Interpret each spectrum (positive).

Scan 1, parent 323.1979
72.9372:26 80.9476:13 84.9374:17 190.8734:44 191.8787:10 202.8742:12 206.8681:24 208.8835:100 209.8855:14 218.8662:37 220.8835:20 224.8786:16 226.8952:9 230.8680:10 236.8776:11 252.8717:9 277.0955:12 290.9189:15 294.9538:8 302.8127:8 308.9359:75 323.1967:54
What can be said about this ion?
Tentative composition C17H32KO3+. Another ion of the same compound would help confirm this. Some main peaks are unassigned, so the spectrum may be mixed. The spectrum may be mixed. RT = 902 s CE 32.

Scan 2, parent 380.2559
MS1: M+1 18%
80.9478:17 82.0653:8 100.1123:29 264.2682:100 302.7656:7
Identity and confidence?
Probably SPBP 18:1;O2, C18H38NO5P, as [M+H]+. RT = 905 s CE 32.

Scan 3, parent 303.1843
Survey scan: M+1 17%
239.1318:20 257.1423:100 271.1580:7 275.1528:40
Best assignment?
Likely metal adduct ion. (p = 0.65). RT = 908 s CE 32.

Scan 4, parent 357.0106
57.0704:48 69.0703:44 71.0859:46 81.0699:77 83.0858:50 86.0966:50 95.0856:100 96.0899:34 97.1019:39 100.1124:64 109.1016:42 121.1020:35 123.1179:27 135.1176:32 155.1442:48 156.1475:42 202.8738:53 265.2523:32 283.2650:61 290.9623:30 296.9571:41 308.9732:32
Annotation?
Likely inorganic or metal-containing ion. A better scan would help confirm this. (p = 0.78) The spectrum may be mixed. RT = 906 s CE 32.

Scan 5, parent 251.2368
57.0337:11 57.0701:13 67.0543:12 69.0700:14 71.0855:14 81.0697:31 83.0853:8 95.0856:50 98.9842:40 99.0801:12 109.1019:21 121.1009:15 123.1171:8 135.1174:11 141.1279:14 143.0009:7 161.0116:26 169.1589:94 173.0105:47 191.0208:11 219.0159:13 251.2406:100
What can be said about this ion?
Fragments with one fitting formula: 169.1589 C11H21O+, 141.1279 C9H17O+, 135.1174 C10H15+, 123.1171 C9H15+, 121.1009 C9H13+, 95.0856 C7H11+, 83.0853 C6H11+, 81.0697 C6H9+, 71.0855 C5H11+, 69.0700 C5H9+, 67.0543 C5H7+, 57.0701 C4H9+, 57.0337 C3H5O+. No formula scored well. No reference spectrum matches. The spectrum may be mixed. RT = 907 s CE 32.

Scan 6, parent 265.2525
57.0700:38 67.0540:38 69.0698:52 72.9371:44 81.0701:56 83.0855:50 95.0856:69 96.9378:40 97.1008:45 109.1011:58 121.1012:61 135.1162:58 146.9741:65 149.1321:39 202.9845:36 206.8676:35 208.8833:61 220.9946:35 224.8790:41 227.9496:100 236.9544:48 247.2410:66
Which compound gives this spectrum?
Composition C18H33O+; not identified further. The spectrum may be mixed. RT = 904 s CE 32.

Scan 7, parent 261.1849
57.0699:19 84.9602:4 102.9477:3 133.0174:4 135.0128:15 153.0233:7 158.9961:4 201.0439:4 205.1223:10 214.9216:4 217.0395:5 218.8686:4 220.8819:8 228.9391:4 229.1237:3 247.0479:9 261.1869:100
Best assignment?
Composition C17H25O2+; not identified further. A better scan would help confirm this. The spectrum may be mixed. RT = 907 s CE 32.

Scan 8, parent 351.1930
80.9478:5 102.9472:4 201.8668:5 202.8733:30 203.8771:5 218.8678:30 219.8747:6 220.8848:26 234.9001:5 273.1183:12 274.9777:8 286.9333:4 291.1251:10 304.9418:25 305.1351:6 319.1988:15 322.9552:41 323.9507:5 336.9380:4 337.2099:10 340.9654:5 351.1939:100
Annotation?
Tentative composition C21H28NaO3+. Another ion of the same compound would help confirm this. Some main peaks are unassigned, so the spectrum may be mixed. The spectrum may be mixed. RT = 907 s CE 32.

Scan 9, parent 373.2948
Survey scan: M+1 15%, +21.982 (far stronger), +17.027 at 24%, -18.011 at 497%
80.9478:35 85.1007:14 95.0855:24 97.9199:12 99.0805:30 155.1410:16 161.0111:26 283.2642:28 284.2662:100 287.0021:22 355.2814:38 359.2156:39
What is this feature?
Tentative composition C21H41O5+. A better scan would help confirm this. Some main peaks are unassigned, so the spectrum may be mixed. RT = 907 s CE 32.

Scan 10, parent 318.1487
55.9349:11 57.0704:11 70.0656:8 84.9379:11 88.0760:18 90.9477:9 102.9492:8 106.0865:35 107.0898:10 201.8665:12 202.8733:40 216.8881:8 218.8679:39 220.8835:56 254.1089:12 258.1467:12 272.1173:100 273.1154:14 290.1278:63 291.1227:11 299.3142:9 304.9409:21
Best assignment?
Fragments with one fitting formula: 106.0865 C4H12NO2+, 88.0760 C4H10NO+, 70.0656 C4H8N+, 57.0704 C4H9+. No formula scored well. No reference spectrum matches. The spectrum may be mixed. RT = 909 s CE 32.

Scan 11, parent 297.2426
57.0702:23[C4H9+] 67.0545:27[C5H7+] 73.0474:12 81.0700:34[C6H9+] 83.0856:11[C6H11+] 95.0858:37[C7H11+] 109.1014:42[C8H13+] 121.1011:11[C9H13+] 123.1174:22[C9H15+] 127.1128:16[C8H15O+] 147.0802:57[C10H11O+] 169.1226:100[C10H17O2+] 241.1224:64 253.8660:29 261.2191:11 265.0210:21 267.0014:22 268.8221:29 279.2315:51[C18H31O2+ (H2O lost)] 281.0488:43 283.0290:86 285.0493:13
What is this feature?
Tentative composition C18H33O3+. (p = 0.52) The spectrum may be mixed. RT = 904 s CE 32.

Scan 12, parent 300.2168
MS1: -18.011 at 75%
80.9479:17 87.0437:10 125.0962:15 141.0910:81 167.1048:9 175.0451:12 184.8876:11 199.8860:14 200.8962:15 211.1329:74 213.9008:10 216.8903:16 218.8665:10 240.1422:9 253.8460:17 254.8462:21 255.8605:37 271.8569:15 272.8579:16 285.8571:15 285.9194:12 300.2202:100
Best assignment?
Fragments with one fitting formula: 141.0910 C8H13O2+, 125.0962 C8H13O+, 87.0437 C4H7O2+. No formula scored well. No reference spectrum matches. RT = 903 s CE 32.

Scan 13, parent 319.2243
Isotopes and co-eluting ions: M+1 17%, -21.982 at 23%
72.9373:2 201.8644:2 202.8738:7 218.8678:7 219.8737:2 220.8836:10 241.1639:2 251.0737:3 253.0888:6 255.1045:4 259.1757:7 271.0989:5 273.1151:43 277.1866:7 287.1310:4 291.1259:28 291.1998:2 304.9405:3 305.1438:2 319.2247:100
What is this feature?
Composition C18H32NaO3+; not identified further. Another ion of the same compound would help confirm this. RT = 908 s CE 32.

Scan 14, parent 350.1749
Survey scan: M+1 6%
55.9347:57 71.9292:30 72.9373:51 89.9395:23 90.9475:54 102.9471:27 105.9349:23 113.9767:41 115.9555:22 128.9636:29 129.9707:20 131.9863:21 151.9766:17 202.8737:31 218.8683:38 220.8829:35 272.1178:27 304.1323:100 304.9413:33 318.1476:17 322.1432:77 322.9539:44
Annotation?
Probably not a sample metabolite as such: iron adduct ion, FeC15H34O5+. (p = 0.83). RT = 908 s CE 32.

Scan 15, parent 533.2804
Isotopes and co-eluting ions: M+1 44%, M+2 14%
80.9476:1 369.2046:1 419.1499:1 433.1555:11[C28H21N2O3+] 433.2808:1 437.1224:1 447.1716:2[C29H23N2O3+ (C6H14 lost)] 477.2175:1[C31H29N2O3+ (C4H8 lost)] 533.2798:100[precursor]
What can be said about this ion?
Likely formula C35H36N2O3 ([M+H]+, ion C35H37N2O3+). Class: Benzopyrans. (p = 0.93). RT = 907 s CE 32.
Structure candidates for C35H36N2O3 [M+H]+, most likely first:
  2-Anilino-3-methyl-6-(dibutylamino)fluoran, CCCCN(CCCC)c1ccc2c(c1)Oc1cc(C)c(Nc3ccccc3)cc1C21OC(=O)c2ccccc21 (0.30)
  CCCCN(CCCC)c1ccc2c(c1)Oc1cc(Nc3ccccc3)c(C)cc1C21OC(=O)c2ccccc21 (0.05)
  CCCCN(CCCC)c1ccc2c(c1)C1(OC(=O)c3ccccc31)c1cc(Nc3ccccc3)c(C)cc1O2 (0.03)
  other (0.62)

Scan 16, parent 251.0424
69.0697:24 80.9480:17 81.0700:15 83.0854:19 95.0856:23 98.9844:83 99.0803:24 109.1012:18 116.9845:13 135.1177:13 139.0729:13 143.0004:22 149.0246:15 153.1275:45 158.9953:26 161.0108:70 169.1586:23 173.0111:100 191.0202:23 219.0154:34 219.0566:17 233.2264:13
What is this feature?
Mass differences fit CH4O to 219.0154. Fragments with one fitting formula: 99.0803 C6H11O+, 69.0697 C5H9+. No formula scored well. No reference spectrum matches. The spectrum may be mixed. RT = 909 s CE 32.

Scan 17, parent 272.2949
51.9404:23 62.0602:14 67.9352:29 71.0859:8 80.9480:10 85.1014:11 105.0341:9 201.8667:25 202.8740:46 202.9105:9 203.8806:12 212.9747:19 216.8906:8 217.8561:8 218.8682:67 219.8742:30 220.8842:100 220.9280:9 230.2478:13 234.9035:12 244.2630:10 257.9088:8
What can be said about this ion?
Likely inorganic or metal-containing ion. A better scan would help confirm this. (p = 0.78) The spectrum may be mixed. RT = 903 s CE 32.

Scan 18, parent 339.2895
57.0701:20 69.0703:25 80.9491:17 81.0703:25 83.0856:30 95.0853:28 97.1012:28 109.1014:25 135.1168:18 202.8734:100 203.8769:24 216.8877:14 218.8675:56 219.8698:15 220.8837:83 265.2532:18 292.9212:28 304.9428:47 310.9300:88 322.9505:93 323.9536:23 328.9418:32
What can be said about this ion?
Tentative composition C21H39O3+. Some main peaks are unassigned, so the spectrum may be mixed. The spectrum may be mixed. RT = 904 s CE 32.

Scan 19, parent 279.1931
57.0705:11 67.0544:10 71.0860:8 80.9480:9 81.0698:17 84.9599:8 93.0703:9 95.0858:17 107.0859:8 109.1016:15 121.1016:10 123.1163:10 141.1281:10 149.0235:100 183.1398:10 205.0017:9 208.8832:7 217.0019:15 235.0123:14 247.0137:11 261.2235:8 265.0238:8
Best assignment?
Fragments with one fitting formula: 141.1281 C9H17O+, 109.1016 C8H13+, 95.0858 C7H11+, 81.0698 C6H9+, 71.0860 C5H11+, 67.0544 C5H7+, 57.0705 C4H9+. No formula scored well. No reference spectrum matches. The spectrum may be mixed. RT = 907 s CE 32.

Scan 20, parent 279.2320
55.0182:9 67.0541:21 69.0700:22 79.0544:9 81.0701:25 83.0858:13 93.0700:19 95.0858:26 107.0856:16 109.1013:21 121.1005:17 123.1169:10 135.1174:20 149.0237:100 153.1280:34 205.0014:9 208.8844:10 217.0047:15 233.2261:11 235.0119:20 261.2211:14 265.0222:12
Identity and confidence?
Fragments with one fitting formula: 153.1280 C10H17O+, 135.1174 C10H15+, 123.1169 C9H15+, 109.1013 C8H13+, 107.0856 C8H11+, 95.0858 C7H11+, 93.0700 C7H9+, 83.0858 C6H11+, 81.0701 C6H9+, 79.0544 C6H7+, 69.0700 C5H9+, 67.0541 C5H7+, 55.0182 C3H3O+. No formula scored well. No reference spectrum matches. The spectrum may be mixed. RT = 909 s CE 32.

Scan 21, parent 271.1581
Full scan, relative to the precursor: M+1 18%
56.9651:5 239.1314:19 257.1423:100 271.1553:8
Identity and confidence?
Probably not a sample metabolite as such: calcium adduct ion, CaC13H27O3+. (p = 0.82). RT = 908 s CE 32.

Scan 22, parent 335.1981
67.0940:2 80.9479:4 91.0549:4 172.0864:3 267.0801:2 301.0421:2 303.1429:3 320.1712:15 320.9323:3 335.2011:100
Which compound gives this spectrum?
Composition C21H28NaO2+; not identified further. A better scan would help confirm this. The spectrum may be mixed. RT = 904 s CE 32.

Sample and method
Sample origin: Homo sapiens
Mass spectrometer: Thermo Q Exactive HF-X Orbitrap
Preparation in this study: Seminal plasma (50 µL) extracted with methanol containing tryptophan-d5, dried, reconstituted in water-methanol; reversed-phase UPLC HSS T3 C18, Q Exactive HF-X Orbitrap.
Birth outcome: Live birth
Clinical group: normal semen quality
Material: seminal plasma
Sample metadata: seminal quality: NSQ
Project: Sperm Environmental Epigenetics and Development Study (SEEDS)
